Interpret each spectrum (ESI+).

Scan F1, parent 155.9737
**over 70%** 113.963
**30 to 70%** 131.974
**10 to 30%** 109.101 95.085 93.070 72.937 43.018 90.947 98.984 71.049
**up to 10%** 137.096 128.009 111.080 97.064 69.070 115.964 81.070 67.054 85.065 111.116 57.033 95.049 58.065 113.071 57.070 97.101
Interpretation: Likely iron adduct ion: FeC4H6NO2+. (p = 0.97). Eluted at 21.7 min.

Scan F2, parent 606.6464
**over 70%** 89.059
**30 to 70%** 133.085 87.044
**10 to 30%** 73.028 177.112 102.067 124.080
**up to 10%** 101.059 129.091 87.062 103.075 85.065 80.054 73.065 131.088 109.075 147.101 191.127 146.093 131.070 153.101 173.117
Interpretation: By mass alone: 147.101 C7H15O3+, 129.091 C7H13O2+, 103.075 C5H11O2+, 101.059 C5H9O2+, 89.059 C4H9O2+, 87.044 C4H7O2+, 85.065 C5H9O+, 73.065 C4H9O+, 73.028 C3H5O2+. Eluted at 21.7 min.

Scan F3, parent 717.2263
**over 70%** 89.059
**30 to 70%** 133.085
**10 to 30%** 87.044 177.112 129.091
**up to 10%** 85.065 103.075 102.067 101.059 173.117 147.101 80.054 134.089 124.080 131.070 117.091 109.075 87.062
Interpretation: Tentative formulas, best first: C24H45O24+ 0.65; C37H37N2O13+ 0.17. Top candidate: [M+H]+ of C24H44O24. If C24H45O24+: assigned ions: 177.112 C8H17O4+, 173.117 C9H17O3+, 147.101 C7H15O3+, 131.070 C6H11O3+, 129.091 C7H13O2+, 117.091 C6H13O2+, 103.075 C5H11O2+, 101.059 C5H9O2+, 89.059 C4H9O2+, 87.044 C4H7O2+, 85.065 C5H9O+. Eluted at 21.8 min.

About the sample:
Source: Archangium primigenium
MS platform: Orbitrap Fusion
Method: Orbitrap Fusion
Data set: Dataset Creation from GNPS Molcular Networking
